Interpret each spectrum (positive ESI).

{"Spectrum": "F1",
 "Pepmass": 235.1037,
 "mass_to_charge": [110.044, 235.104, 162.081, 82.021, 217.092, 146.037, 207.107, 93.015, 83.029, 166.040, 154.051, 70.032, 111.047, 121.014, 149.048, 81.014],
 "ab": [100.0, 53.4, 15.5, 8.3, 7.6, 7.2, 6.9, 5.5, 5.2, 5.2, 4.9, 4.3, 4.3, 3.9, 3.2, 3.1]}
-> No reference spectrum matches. Ranked ion formulas (unconfirmed): C7H15N4O5+ (score 0.53, explains 35%). The first would be C7H14N4O5 as [M+H]+. RT 0.3 min.

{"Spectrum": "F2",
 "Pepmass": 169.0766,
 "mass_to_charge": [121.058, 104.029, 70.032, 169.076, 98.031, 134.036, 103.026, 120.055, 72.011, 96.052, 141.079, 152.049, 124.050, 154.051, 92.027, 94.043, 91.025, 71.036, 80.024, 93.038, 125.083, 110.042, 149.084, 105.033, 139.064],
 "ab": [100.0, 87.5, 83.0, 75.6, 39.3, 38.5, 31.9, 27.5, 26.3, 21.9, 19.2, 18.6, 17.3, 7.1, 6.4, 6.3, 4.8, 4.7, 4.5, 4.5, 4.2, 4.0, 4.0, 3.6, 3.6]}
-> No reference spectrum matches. No confident formula. Losses from the precursor: NH3 to 152.049. RT 0.4 min.

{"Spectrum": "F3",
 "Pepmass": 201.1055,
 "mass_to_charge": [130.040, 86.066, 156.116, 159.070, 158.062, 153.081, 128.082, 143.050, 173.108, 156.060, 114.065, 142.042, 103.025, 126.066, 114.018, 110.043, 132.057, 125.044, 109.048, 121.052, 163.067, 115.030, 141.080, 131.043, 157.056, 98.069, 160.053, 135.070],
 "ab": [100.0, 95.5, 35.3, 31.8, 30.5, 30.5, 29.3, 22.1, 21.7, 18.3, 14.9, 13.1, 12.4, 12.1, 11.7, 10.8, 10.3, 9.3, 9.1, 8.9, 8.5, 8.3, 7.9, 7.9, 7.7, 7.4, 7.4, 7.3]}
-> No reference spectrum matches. No confident formula. RT 0.6 min.

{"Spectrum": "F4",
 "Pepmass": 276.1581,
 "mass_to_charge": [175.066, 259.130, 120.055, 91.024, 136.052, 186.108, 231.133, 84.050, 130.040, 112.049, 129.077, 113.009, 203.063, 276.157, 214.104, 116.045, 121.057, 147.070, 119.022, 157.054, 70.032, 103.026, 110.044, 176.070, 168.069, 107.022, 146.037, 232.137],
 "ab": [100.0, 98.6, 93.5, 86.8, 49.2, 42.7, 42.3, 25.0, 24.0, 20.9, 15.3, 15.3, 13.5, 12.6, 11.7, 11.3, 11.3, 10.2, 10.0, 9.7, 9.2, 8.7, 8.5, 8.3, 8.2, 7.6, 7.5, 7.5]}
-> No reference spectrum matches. No confident formula. Losses from the precursor: NH3 to 259.130. RT 0.6 min.

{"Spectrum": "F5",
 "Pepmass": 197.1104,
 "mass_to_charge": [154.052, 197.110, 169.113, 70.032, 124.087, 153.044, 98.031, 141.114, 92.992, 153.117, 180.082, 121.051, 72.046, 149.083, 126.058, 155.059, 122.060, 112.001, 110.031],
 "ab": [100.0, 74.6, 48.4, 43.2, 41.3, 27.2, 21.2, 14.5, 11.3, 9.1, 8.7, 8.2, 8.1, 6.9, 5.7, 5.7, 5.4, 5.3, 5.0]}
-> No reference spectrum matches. No confident formula. RT 0.2 min.

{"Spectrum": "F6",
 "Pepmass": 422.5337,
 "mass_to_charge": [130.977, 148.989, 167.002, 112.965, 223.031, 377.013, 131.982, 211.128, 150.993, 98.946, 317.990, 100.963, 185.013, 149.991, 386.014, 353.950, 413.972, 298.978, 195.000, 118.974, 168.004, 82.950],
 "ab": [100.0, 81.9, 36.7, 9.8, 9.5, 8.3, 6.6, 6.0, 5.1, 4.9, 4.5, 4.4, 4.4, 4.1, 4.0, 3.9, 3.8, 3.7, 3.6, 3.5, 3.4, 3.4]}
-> Likely inorganic or metal-containing ion. (p = 0.80). RT 0.1 min.

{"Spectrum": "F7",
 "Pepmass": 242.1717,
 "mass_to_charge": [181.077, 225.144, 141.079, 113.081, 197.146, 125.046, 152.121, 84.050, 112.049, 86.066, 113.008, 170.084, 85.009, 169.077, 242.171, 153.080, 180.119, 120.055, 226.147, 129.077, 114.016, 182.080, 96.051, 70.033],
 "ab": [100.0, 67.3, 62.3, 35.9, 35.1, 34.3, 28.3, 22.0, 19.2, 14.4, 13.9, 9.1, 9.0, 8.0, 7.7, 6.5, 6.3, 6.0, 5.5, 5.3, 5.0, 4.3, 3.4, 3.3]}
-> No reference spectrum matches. No confident formula. Losses from the precursor: NH3 to 225.144. RT 0.6 min.

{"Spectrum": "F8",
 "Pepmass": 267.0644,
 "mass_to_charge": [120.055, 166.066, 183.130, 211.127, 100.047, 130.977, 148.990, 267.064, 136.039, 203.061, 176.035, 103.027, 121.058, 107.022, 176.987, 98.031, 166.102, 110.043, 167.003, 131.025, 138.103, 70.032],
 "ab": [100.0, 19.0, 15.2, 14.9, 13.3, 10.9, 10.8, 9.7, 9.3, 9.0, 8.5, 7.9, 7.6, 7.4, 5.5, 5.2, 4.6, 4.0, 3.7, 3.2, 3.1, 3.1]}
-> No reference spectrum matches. No confident formula. By mass alone: 136.039 C7H6NO2+, 120.055 C6H6N3+. RT 0.6 min.

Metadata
Study organism: Skin microbe isolates
MS platform: impact HD
Medium: TSB
Setting: human skin isolate
Material: culture extract of skin isolate
Extract: SPE HLB, 100% MeOH elution
Title: Human Skin Microbiome Isolates
